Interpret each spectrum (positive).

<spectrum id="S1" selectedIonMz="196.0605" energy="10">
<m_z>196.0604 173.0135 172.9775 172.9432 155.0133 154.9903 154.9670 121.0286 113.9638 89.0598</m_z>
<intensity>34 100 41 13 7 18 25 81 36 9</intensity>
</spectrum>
Best ion formula, uncertain: C9H10NO4+.

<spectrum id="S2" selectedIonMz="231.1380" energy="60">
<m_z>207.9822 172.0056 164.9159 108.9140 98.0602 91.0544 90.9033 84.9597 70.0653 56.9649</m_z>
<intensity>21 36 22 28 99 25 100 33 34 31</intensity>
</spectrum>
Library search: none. Formula: undetermined. By mass alone: 91.0544 C7H7+, 70.0653 C4H8N+.

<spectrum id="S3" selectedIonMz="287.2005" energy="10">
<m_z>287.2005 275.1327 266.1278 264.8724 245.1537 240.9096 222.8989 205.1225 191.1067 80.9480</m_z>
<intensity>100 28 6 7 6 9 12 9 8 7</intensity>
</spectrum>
The ion is C19H27O2+. This scan alone may not settle the call.

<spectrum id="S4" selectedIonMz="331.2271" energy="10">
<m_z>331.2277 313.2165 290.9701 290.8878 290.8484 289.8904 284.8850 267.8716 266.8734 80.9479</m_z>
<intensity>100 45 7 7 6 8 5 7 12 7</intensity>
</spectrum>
The ion is C21H31O3+.

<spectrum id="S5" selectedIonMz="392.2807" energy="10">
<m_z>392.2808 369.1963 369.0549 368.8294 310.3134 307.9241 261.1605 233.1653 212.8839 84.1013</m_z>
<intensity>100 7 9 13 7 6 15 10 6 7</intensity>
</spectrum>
Best ion formula, uncertain: C23H38NO4+. This scan alone may not settle the call.

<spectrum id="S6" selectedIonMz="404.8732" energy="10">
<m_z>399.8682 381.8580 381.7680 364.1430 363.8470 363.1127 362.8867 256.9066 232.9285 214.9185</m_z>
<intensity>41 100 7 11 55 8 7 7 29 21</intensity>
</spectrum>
Likely inorganic or metal-containing ion. Estimated probability 0.80.

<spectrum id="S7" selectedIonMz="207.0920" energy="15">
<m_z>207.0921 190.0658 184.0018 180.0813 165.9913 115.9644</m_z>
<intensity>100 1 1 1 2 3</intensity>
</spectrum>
Best ion formula, uncertain: C14H11N2+. This spectrum alone may not be enough to confirm it.

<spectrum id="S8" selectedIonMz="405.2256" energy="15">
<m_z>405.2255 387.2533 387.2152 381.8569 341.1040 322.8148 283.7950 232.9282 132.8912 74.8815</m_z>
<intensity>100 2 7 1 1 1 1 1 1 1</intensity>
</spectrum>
Best ion formula, uncertain: C21H34NaO6+.

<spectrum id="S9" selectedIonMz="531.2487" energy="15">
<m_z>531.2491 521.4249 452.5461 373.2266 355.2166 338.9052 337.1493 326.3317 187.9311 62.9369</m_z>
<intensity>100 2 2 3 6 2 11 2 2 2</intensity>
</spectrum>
Best ion formula, uncertain: C27H38NaO9+. What was isolated is the M+2 isotope of that ion.

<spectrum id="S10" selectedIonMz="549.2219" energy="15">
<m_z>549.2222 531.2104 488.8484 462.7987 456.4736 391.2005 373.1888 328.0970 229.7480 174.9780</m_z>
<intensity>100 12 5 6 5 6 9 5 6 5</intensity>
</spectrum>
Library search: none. Formula: undetermined. Neutral losses: H2O to 531.2104, C6H8O6 to 373.1888.

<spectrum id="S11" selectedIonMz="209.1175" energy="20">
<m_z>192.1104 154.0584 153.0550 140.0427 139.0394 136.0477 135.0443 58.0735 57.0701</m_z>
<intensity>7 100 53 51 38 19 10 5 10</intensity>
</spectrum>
Best ion formula, uncertain: C12H17O3+. Some main peaks are unassigned, so the spectrum may be mixed.

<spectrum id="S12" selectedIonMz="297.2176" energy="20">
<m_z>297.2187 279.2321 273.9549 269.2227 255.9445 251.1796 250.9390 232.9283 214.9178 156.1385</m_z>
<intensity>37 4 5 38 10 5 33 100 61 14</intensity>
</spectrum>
Best ion formula, uncertain: C16H29N2O3+. This spectrum alone may not be enough to confirm it. Some main peaks are unassigned, so the spectrum may be mixed.

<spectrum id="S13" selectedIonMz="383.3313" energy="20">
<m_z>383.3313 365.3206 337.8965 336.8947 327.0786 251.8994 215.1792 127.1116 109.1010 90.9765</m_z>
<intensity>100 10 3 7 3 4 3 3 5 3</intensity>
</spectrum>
The ion is C27H43O+.

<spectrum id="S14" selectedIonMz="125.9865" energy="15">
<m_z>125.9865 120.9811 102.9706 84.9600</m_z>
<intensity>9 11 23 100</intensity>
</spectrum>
Probably not a sample metabolite as such: calcium adduct ion, CaC3H4NO2+. Estimated probability 0.65.

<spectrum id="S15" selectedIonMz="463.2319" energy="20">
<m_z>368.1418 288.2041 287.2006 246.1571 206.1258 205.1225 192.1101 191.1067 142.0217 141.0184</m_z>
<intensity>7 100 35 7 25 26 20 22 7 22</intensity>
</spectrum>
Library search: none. Formula: undetermined. Neutral losses: C6H8O6 to 287.2006. By mass alone: 141.0184 C6H5O4+.

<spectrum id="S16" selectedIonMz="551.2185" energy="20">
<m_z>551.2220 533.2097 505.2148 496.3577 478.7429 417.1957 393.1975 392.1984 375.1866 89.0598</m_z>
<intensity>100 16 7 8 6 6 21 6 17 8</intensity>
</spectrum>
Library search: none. Ranked ion formulas (unconfirmed): C21H35N4O13+ (55% of fragment height). Neutral losses: C6H8O6 to 375.1866. By mass alone: 89.0598 C4H9O2+.

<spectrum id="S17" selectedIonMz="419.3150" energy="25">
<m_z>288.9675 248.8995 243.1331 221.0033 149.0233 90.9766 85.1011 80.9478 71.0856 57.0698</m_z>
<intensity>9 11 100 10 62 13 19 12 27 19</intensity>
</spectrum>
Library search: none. Formula: undetermined. By mass alone: 149.0233 C8H5O3+, 85.1011 C6H13+, 71.0856 C5H11+, 57.0698 C4H9+.

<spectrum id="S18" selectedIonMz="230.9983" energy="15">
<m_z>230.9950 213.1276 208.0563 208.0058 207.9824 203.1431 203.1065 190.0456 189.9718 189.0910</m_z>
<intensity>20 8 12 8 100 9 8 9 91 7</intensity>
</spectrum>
Likely inorganic or metal-containing ion. This scan alone may not settle the call. Estimated probability 0.78.

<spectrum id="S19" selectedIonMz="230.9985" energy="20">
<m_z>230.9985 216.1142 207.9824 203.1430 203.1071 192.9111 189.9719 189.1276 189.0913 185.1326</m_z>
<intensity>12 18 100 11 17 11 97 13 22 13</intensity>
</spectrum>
Likely inorganic or metal-containing ion. This scan alone may not settle the call. Estimated probability 0.78.

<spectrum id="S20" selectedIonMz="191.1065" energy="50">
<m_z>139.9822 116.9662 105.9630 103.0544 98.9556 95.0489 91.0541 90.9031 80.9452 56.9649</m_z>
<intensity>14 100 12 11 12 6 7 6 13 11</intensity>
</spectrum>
Best ion formula, uncertain: C12H15O2+. This scan alone may not settle the call. Some main peaks are unassigned, so the spectrum may be mixed.

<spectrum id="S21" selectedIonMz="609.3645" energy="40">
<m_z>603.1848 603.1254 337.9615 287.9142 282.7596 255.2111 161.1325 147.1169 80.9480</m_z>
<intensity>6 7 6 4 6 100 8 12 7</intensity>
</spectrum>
Best ion formula, uncertain: C33H53O10+. Estimated probability 0.68.
Peaks:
  147.1169: C11H15+
  161.1325: C12H17+
  255.2111: C19H27+

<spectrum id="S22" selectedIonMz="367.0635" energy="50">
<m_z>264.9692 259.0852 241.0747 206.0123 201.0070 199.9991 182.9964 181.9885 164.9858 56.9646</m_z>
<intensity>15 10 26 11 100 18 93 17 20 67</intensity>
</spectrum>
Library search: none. Formula: undetermined.

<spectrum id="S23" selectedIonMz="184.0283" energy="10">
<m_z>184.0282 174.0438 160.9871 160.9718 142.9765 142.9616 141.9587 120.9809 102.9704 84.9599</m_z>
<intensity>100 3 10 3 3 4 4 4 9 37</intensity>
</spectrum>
Likely inorganic or metal-containing ion. Estimated probability 0.80.

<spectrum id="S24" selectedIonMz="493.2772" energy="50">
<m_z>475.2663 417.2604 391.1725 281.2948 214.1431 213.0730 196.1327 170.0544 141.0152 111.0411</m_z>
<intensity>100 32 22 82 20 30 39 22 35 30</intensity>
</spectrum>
Best ion formula, uncertain: C25H42NaO8+. Estimated probability 0.57.
Peaks:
  111.0411: C4H8NaO2+
  141.0152: C4H6NaO4+
  213.0730: C8H14NaO5+
  391.1725: C19H28NaO7+
  475.2663: C25H40NaO7+ (loss of H2O)

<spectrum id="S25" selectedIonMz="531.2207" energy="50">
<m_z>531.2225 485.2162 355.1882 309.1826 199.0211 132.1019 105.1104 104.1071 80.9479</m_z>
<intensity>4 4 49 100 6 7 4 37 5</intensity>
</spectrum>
Best ion formula, uncertain: C26H36NaO10+. This scan alone may not settle the call. Estimated probability 0.77.
Peaks:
  199.0211: C6H8NaO6+
  309.1826: C19H26NaO2+
  355.1882: C20H28NaO4+
  485.2162: C25H34NaO8+ (loss of CH2O2)
  531.2225: C26H36NaO10+ (precursor)

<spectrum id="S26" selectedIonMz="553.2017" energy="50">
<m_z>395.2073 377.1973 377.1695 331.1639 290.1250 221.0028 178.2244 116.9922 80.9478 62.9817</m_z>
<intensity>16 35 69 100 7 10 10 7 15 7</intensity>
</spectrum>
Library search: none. Formula: undetermined. Neutral losses: C6H8O6 to 377.1695.

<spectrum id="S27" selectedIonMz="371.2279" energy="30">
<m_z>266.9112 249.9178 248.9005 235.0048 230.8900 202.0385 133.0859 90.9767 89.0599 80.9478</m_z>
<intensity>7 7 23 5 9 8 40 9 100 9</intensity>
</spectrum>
[M+H]+ of C16H34O9; best candidate, uncertain: Octaethylene glycol, OCCOCCOCCOCCOCCOCCOCCOCCO. Estimated probability 0.67.
Structure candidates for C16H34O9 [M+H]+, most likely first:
  67% Octaethylene glycol, OCCOCCOCCOCCOCCOCCOCCOCCO
  33% not listed
Peaks:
  89.0599: C4H9O2+
  133.0859: C6H13O3+

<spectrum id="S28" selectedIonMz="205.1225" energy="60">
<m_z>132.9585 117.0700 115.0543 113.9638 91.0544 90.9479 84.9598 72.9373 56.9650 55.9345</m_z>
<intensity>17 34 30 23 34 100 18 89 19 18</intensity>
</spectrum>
Ion C13H17O2+, likely [M+H]+ of C13H16O2; structure open. Some main peaks are unassigned, so the spectrum may be mixed.

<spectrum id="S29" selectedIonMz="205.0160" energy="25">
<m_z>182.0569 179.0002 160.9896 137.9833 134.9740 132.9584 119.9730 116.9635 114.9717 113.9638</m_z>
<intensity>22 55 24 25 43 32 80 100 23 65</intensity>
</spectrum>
Probably not a sample metabolite as such: iron adduct ion, FeC6H13O4+. Estimated probability 0.92.

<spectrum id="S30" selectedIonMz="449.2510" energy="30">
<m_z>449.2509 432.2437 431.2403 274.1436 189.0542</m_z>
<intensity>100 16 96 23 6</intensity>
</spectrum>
Best ion formula, uncertain: C23H38NaO7+. Estimated probability 0.62.
Peaks:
  189.0542: C11H9O3+
  431.2403: C23H36NaO6+ (loss of H2O)
  449.2509: C23H38NaO7+ (precursor)

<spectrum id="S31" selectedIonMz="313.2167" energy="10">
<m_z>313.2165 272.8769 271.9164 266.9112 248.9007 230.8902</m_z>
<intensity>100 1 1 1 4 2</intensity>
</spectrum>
Best ion formula, uncertain: C21H29O2+. This scan alone may not settle the call.

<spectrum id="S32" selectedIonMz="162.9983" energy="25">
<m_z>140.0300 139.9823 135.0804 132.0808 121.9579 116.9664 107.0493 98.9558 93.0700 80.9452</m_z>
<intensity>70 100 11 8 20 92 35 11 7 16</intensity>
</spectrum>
Likely inorganic or metal-containing ion. This scan alone may not settle the call. Estimated probability 0.78.

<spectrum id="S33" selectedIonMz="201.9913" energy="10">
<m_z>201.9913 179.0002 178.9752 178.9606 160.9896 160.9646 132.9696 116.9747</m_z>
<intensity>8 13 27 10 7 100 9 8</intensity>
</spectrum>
Likely inorganic or metal-containing ion. Estimated probability 0.80.

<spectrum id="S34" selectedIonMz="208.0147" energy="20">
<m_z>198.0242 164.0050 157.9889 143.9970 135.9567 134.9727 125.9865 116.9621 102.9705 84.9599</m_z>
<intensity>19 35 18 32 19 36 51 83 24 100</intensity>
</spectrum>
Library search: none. Formula: undetermined.

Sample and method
Study organism: Homo sapiens
Data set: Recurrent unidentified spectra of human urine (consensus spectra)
